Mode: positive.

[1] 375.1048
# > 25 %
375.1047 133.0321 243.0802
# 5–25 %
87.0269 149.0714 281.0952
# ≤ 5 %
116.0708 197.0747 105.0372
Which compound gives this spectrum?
Formula candidates: C15H23N2O5S2+ 0.36. By mass alone: 116.0708 C5H10NO2+. Elutes at 267 s.

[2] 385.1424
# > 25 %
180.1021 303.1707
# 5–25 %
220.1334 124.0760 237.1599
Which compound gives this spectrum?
Formula candidates: C17H25N2O6S+ 0.22. By mass alone: 124.0760 C7H10NO+. Elutes at 290 s.

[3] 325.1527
# > 25 %
202.0841 [C10H13NNaO2+]
# 5–25 %
146.0578 [C7H9NNaO+] 325.1514 [C17H22N2NaO3+ (precursor)]
What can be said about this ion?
Ion C17H22N2NaO3+, likely [M+Na]+ of C17H22N2O3; structure open. Confidence 0.73. Elutes at 290 s.

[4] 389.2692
# > 25 %
353.2478 [C24H33O2+ (2 H2O lost)] 371.2585 [C24H35O3+ (H2O lost)] 211.1479 335.2376 [C24H31O+ (3 H2O lost)] 389.2689 [C24H37O4+ (precursor)]
# 5–25 %
95.0861 [C7H11+] 123.0811 [C8H11O+] 253.1955 [C19H25+] 159.1170 [C12H15+] 145.1015 [C11H13+] 252.1878 [C19H24+•] 271.2054 147.1170 [C11H15+] 229.1588 [C16H21O+] 107.0861 [C8H11+] 185.1328 [C14H17+] 197.1331 [C15H17+] 109.1016 [C8H13+] 157.1019 [C12H13+] 171.1170 [C13H15+] 93.0705 [C7H9+] 101.0603 [C5H9O2+] 245.1522 81.0704 [C6H9+] 225.1647 [C17H21+] 253.1590 199.1485 [C15H19+] 271.1697 [C18H23O2+] 105.0704 [C8H9+] 215.1435 [C15H19O+] 317.2260 213.1639 [C16H21+] 121.1013 [C9H13+] 131.0855 [C10H11+] 119.0859 [C9H11+] 133.1014 [C10H13+]
Which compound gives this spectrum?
[M+H-2H2O]+ of C24H40O6; probably CC(CCC(=O)O)C1CCC2C3C(O)C(O)C4CC(O)CCC4(C)C3CC(O)C12C or a near isomer. Confidence 0.84. Elutes at 327 s.
Chance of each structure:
- 3beta,7alpha,12alpha-Trihydroxychol-5-en-24-oic Acid, CC(CCC(=O)O)C1CCC2C3C(O)C=C4CC(O)CCC4(C)C3CC(O)C12C as [M+H-H2O]+: 0.11
- CC(CCC(=O)O)C1CCC2C3C(O)C(O)C4CC(O)CCC4(C)C3CC(O)C12C as [M+H-2H2O]+: 0.05
- CC(CCC(=O)O)C1CCC2C3C(=O)C(O)C4CC(O)CCC4(C)C3CCC12C as [M+H-H2O]+: 0.04
- none of these: 0.80

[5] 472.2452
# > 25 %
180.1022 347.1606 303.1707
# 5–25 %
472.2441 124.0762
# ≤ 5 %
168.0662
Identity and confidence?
Formula candidates: C25H34N3O6+ 0.46. By mass alone: 124.0762 C7H10NO+. Elutes at 340 s.

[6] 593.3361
# > 25 %
344.1729 [C19H24N2O4+•] 593.3334 [C33H45N4O6+ (precursor)] 343.1656 [C19H23N2O4+]
# 5–25 %
468.2488 345.1722 285.1594 469.2571
What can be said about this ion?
Ion C33H45N4O6+, likely [M+H]+ of C33H44N4O6; structure open. Confidence 0.74. Elutes at 344 s.
Chance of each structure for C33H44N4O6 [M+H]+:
- CCC1=C(C)C(Cc2[nH]c(C=C3N=C(CC4NC(=O)C(C)C4CC)C(C)=C3CCC(=O)O)c(CCC(=O)O)c2C)NC1=O (in silico): 0.16
- none of these: 0.84

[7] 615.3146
# > 25 %
615.3152 [C33H44N4NaO6+ (precursor)] 202.0835 [C7H12N3O4+] 490.2318 [C26H33N3NaO5+]
# 5–25 %
325.1550 [C19H21N2O3+] 313.1531 190.0844 [C9H13NNaO2+] 366.1563 [C19H23N2NaO4+•] 365.1471 491.2393 [C26H34N3NaO5+•] 315.1683 492.2475 [C26H35N3NaO5+] 148.0732 321.1578 189.0764 571.3307 327.1675 [C14H23N4O5+]
# ≤ 5 %
446.2405 [C22H35N2NaO6+•] 366.2306 367.1555 448.1534 [C24H22N3O6+] 146.0577 [C7H9NNaO+] 304.0336 305.7910
What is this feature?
[M+Na]+ of C33H44N4O6; best candidate, uncertain: Urobilinogen, CCC1=C(C)C(Cc2[nH]c(Cc3[nH]c(CC4NC(=O)C(C)=C4CC)c(C)c3CCC(=O)O)c(CCC(=O)O)c2C)NC1=O. Class: Tetrapyrroles and derivatives. Confidence 0.61. Elutes at 348 s.
Chance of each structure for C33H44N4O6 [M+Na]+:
- Urobilinogen, CCC1=C(C)C(Cc2[nH]c(Cc3[nH]c(CC4NC(=O)C(C)=C4CC)c(C)c3CCC(=O)O)c(CCC(=O)O)c2C)NC1=O: 0.61
- CCC1=C(C)C(Cc2[nH]c(Cc3[nH]c(CC4NC(=O)C(CC)=C4C)c(C)c3CCC(=O)O)c(CCC(=O)O)c2C)NC1=O: 0.04
- none of these: 0.35

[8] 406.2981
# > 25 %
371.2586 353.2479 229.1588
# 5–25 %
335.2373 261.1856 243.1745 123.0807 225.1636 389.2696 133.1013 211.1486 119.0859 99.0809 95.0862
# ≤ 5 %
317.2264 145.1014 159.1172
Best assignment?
By mass alone: 133.1013 C10H13+, 123.0807 C8H11O+, 119.0859 C9H11+, 99.0809 C6H11O+, 95.0862 C7H11+. Elutes at 373 s.

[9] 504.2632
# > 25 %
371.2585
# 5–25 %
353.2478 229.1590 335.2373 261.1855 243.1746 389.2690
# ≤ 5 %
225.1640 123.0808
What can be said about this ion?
The ion is C24H42NO8S+. Elutes at 375 s.

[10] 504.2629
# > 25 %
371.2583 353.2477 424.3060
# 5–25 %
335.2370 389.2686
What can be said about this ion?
Best ion formula, uncertain: C24H42NO8S+. Elutes at 383 s.

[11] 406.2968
# > 25 %
371.2586 [C24H35O3+ (H2O + NH3 lost)] 353.2480 [C24H33O2+ (2 H2O + NH3 lost)]
# 5–25 %
335.2371 [C24H31O+ (H9NO3 lost)]
# ≤ 5 %
317.2281 [C24H29+ (H11NO4 lost)] 159.1175 [C12H15+]
What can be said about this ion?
Ion C24H40NO4+, likely [M+NH4]+ of C24H36O4; structure open. Confidence 0.82. Elutes at 385 s.
Chance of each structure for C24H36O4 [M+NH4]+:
- 3,12-Diketocholanic acid, CC(CCC(=O)O)C1CCC2C3CCC4CC(=O)CCC4(C)C3CC(=O)C12C: 0.30
- 3,7-Diketocholanic acid, CC(CCC(=O)O)C1CCC2C3C(=O)CC4CC(=O)CCC4(C)C3CCC12C: 0.08
- none of these: 0.62

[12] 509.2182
# > 25 %
411.2514 [C24H36NaO4+ (H2O4S lost)] 413.2575 429.2618 [C24H38NaO5+ (SO3 lost)] 431.2682
Which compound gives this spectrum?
The ion is C24H38NaO8S+. A better scan would help confirm this. Confidence 0.93. Elutes at 385 s.

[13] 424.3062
# > 25 %
371.2584 [C24H35O3+ (2 H2O + NH3 lost)] 353.2478 [C24H33O2+ (H9NO3 lost)]
# 5–25 %
335.2374 [C24H31O+ (H11NO4 lost)] 90.9773 424.3061 [C24H42NO5+ (precursor)] 220.9347
# ≤ 5 %
196.1330 [C11H18NO2+]
Identity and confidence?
[M+NH4]+ of C24H38O5; best candidate, uncertain: 7-Ketodeoxycholic acid, CC(CCC(=O)O)C1CCC2C3C(=O)CC4CC(O)CCC4(C)C3CC(O)C12C. A better scan would help confirm this. Confidence 0.52. Elutes at 387 s.
Chance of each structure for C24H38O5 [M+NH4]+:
- 7-Ketodeoxycholic acid, CC(CCC(=O)O)C1CCC2C3C(=O)CC4CC(O)CCC4(C)C3CC(O)C12C: 0.52
- CC(CCC(=O)O)C1CCC2C3C(=O)CC4CC(O)CCC4(C)C3C(O)CC12C: 0.04
- none of these: 0.44

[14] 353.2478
# > 25 %
353.2480 [C24H33O2+ (precursor)]
# 5–25 %
335.2368 157.1015 [C12H13+] 211.1484 [C16H19+] 225.1634 253.1588 [C18H21O+] 271.1708 [C18H23O2+ (C6H10 lost)] 95.0862 [C7H11+] 252.1870 197.1332 [C15H17+] 81.0706 [C6H9+] 105.0704 [C8H9+] 159.1172 [C12H15+] 169.1007 299.2021 [C20H27O2+ (C4H6 lost)] 183.1171 [C14H15+] 317.2247
# ≤ 5 %
171.1159 101.0600 [C5H9O2+] 145.1018 [C11H13+] 91.9222 173.1329 [C13H17+] 311.1999 185.1336 [C14H17+] 131.0852 [C10H11+] 239.1778 139.0830 107.0859 [C8H11+] 314.1274
Which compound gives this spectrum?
The ion is C24H33O2+. May be an in-source fragment. Confidence 0.99. Elutes at 387 s.

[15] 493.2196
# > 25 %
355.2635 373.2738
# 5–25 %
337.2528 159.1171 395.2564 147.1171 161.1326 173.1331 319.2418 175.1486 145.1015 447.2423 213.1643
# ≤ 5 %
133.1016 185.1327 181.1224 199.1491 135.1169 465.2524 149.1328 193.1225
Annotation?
Formula candidates: C25H37N2O4S2+ 0.46. By mass alone: 173.1331 C13H17+, 161.1326 C12H17+, 159.1171 C12H15+, 147.1171 C11H15+, 145.1015 C11H13+. Elutes at 398 s.

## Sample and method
Source: Mus musculus
Acquired on: Q Exactive
Extract: methanol-water (4:1)
Material: feces
Health: healthy
Method: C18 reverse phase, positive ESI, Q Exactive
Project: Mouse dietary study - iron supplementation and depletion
Tags: Dietary study, iron, metals
